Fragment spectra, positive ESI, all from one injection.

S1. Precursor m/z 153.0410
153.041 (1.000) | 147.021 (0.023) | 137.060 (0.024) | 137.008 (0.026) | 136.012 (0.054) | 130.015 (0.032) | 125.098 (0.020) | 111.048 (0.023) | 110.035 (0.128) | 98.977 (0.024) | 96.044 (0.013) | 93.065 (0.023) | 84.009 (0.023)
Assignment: Ion C5H5N4O2+, likely [M+H]+ of C5H4N4O2; structure open. Retention time: 0.5 min.

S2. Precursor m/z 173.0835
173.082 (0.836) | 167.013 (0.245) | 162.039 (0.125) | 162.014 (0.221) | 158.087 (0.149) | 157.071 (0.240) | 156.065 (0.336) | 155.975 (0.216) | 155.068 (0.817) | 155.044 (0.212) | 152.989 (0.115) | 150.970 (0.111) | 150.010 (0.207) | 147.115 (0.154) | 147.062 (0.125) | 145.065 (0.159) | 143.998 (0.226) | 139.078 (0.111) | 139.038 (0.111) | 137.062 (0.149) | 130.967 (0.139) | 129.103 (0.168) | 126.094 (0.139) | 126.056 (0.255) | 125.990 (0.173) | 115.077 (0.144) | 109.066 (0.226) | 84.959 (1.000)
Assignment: Neutral losses: 2 H2O to 137.062. Low-mass fragments fit 109.066 C7H9O+. Retention time: 0.6 min.

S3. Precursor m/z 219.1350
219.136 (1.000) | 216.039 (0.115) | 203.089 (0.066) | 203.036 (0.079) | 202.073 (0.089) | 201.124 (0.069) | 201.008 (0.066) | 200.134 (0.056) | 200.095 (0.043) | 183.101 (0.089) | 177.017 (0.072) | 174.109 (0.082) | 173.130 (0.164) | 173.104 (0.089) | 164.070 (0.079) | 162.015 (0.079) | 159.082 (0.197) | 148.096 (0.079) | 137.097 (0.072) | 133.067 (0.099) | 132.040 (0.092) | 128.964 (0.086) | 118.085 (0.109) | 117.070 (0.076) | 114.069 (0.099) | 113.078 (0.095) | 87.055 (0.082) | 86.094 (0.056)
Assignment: Neutral losses: H2O to 201.124, CH2O2 to 173.130. Low-mass fragments fit 148.096 C6H14NO3+, 87.055 C3H7N2O+. Retention time: 0.6 min.

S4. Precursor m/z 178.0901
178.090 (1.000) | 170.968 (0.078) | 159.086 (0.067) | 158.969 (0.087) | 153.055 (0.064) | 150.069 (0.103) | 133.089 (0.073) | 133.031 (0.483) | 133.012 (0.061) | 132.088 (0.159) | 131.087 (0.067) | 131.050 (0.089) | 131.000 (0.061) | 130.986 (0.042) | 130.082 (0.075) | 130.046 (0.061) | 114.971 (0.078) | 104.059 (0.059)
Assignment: Composition C7H16NO2S+; not identified further. Retention time: 0.6 min.

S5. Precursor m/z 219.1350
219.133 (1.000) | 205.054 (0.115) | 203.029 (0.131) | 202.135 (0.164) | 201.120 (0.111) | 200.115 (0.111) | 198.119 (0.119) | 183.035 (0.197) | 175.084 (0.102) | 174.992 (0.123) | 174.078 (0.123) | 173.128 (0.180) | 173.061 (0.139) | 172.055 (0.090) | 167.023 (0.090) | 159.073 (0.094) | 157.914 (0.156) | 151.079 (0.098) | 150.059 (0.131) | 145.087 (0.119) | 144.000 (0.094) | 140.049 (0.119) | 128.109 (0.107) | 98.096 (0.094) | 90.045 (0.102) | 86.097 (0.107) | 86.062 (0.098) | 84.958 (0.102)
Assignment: Composition C9H19N2O4+; not identified further. This scan alone may not settle the call. Retention time: 0.6 min.

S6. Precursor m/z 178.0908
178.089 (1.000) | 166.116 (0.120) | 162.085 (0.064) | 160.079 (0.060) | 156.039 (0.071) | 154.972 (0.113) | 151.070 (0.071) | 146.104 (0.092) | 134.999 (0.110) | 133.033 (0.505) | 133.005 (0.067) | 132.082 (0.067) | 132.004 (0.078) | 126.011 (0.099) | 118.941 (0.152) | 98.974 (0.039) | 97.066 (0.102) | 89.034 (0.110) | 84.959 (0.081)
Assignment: Composition C7H16NO2S+; not identified further. This scan alone may not settle the call. Retention time: 0.6 min.

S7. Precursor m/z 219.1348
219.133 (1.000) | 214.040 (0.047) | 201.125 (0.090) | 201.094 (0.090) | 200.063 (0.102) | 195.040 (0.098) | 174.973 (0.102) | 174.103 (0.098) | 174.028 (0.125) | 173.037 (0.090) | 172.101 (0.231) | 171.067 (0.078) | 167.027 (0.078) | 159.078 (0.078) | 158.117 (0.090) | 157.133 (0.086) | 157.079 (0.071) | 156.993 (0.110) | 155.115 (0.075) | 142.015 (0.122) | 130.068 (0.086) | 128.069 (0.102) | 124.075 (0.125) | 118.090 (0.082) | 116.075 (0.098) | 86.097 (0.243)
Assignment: Composition C9H19N2O4+; not identified further. This scan alone may not settle the call. Retention time: 0.6 min.

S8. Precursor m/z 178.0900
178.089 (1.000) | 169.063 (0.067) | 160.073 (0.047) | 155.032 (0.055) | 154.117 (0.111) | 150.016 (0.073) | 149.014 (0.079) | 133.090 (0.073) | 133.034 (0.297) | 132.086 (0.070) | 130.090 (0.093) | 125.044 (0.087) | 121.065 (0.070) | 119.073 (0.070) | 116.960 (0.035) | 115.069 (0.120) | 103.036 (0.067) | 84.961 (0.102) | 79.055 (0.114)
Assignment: Tentative composition C7H16NO2S+. This scan alone may not settle the call. Retention time: 0.6 min.

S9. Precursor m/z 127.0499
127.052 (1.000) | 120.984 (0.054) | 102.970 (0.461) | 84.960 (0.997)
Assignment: Tentative composition C5H7N2O2+. This scan alone may not settle the call. Some main peaks are unassigned, so the spectrum may be mixed. Retention time: 0.7 min.

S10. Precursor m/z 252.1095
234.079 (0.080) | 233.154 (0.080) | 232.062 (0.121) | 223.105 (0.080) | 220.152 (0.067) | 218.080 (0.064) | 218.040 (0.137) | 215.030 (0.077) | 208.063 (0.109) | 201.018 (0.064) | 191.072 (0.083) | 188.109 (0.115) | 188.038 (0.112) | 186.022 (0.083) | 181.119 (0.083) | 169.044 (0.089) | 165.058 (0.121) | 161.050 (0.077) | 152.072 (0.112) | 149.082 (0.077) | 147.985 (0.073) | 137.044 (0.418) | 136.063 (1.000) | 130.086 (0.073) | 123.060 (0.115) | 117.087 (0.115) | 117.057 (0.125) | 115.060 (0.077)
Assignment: Tentative composition C10H14N5O3+. Retention time: 0.7 min.

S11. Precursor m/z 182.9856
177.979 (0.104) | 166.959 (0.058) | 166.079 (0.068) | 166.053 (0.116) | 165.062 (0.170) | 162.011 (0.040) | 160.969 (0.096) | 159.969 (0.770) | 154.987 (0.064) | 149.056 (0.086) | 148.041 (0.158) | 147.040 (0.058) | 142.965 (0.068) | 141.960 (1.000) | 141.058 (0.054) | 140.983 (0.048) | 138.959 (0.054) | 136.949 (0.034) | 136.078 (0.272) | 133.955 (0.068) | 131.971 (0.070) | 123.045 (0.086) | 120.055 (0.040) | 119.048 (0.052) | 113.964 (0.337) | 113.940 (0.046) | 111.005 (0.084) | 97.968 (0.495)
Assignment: Reads as inorganic or metal-containing ion. (p = 0.80). Retention time: 0.7 min.

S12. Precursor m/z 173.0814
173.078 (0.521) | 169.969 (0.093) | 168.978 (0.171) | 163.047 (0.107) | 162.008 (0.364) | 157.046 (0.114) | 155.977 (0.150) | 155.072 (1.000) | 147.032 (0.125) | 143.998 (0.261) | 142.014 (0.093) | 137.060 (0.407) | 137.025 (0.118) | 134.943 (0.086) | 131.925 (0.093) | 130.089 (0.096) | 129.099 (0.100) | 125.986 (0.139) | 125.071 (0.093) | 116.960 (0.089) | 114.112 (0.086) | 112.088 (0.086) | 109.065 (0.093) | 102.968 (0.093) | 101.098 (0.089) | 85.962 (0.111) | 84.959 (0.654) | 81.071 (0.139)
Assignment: Neutral losses: H2O to 155.072, 2 H2O to 137.060. Low-mass fragments fit 81.071 C6H9+. Retention time: 0.7 min.

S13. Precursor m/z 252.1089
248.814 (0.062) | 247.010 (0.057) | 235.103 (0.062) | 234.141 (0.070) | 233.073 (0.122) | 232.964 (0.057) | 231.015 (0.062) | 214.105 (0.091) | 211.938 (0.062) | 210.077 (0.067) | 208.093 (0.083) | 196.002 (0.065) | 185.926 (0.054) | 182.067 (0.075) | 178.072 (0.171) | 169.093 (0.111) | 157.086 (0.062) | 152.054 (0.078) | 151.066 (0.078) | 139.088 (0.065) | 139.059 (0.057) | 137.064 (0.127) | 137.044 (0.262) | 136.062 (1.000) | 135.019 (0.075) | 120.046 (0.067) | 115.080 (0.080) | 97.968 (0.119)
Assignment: Ion C10H14N5O3+, likely [M+H]+ of C10H13N5O3; structure open. (p = 0.90). Retention time: 0.7 min.
Peaks:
  182.067: C6H8N5O2+ loss of C4H6O
  178.072: C7H8N5O+ loss of C3H6O2
  136.062: C5H6N5+
  120.046: C7H6NO+
Candidates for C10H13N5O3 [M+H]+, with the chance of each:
  cordycepin, Nc1ncnc2c1ncn2C1OC(CO)CC1O 24%
  5'-deoxyadenosine, CC1OC(n2cnc3c(N)ncnc32)C(O)C1O 4%
  Oxetanocin A, Nc1ncnc2c1ncn2C1OC(CO)C1CO 3%
  something else 69%

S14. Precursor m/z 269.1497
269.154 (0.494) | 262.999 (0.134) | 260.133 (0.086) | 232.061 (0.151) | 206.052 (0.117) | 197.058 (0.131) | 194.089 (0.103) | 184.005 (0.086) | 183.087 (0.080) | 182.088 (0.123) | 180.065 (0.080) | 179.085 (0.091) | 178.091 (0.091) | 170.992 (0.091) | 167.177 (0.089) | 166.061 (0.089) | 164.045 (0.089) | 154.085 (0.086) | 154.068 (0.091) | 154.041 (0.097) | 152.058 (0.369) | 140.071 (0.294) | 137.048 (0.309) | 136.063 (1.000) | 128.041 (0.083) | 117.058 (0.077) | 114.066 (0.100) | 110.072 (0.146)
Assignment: Low-mass fragments fit 140.071 C7H10NO2+. Ranked ion formulas (unconfirmed): C13H21N2O4+ 0.10. Retention time: 0.7 min.

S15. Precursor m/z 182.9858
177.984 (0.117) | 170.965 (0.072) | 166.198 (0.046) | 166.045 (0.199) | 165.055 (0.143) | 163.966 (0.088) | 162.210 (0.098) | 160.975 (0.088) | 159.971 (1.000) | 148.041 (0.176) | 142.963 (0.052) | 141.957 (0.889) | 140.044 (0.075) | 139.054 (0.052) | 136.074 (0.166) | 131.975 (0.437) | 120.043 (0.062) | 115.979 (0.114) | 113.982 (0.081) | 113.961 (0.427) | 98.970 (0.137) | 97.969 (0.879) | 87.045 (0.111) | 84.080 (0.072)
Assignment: Reads as inorganic or metal-containing ion. (p = 0.80). Retention time: 0.7 min.

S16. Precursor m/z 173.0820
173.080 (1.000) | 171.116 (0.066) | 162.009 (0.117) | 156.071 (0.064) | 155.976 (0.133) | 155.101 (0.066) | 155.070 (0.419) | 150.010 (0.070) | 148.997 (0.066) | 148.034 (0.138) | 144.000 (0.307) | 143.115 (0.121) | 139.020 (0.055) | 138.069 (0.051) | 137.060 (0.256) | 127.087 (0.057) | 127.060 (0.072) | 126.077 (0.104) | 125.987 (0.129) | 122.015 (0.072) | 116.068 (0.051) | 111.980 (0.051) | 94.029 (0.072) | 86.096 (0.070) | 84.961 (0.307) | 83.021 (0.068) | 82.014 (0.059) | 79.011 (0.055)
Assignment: Low-mass fragments fit 86.096 C5H12N+. Often a marker: 86.096 (leucine or isoleucine immonium); isomers are possible. Retention time: 0.8 min.

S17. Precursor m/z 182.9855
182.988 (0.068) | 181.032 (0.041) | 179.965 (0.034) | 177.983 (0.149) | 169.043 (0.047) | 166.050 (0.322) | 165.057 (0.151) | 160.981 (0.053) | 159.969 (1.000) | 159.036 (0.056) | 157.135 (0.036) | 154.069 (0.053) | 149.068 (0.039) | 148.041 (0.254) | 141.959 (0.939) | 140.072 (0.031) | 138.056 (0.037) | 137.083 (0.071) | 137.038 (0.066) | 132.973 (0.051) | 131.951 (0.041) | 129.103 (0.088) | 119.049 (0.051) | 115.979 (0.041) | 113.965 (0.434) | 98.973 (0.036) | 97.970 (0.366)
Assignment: Reads as inorganic or metal-containing ion. (p = 0.80). Retention time: 0.8 min.

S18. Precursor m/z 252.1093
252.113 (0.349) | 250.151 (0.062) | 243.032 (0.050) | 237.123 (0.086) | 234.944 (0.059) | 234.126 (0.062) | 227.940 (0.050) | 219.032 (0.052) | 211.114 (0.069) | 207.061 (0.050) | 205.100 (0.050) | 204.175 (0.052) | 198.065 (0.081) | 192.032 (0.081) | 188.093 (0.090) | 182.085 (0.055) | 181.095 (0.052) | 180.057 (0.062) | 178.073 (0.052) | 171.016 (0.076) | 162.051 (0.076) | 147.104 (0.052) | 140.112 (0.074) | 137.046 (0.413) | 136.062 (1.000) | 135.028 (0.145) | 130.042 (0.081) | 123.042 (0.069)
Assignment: Ion C10H14N5O3+, likely [M+H]+ of C10H13N5O3; structure open. (p = 0.73). Retention time: 0.8 min.
Peaks:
  252.113: precursor
  188.093: C9H10N5+ loss of CH2O2 + H2O
  178.073: C7H8N5O+ loss of C3H6O2
  137.046: C5H5N4O+
  136.062: C5H6N5+
Candidates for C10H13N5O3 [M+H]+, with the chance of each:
  cordycepin, Nc1ncnc2c1ncn2C1OC(CO)CC1O 10%
  something else 90%

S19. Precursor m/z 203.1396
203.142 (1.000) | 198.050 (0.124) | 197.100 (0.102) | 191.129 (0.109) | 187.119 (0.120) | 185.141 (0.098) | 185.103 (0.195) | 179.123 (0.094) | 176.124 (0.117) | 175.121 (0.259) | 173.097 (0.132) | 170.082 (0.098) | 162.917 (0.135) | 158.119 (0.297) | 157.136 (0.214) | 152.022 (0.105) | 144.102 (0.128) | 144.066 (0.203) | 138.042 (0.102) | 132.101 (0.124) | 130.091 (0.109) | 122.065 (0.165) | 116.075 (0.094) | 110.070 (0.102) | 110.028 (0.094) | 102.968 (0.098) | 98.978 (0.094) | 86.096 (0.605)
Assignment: Neutral losses: CH3NO to 158.119, C3H9N to 144.066. Low-mass fragments fit 158.119 C8H16NO2+, 144.066 C6H10NO3+, 86.096 C5H12N+. Often a marker: 86.096 (leucine or isoleucine immonium); isomers are possible. Ranked ion formulas (unconfirmed): C9H19N2O3+ 0.42. Retention time: 0.8 min.

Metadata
Species: Mus musculus
Mass spectrometer: maXis
Time: 2-4 months
Method: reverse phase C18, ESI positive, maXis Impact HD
Treatment: normal chow diet
Antibiotics: none
Health: FVB, CD8ko
Genotype: Cd8a knockout
Material: feces
Extract: ethanol-water (9:1)
Strain: FVB
Study: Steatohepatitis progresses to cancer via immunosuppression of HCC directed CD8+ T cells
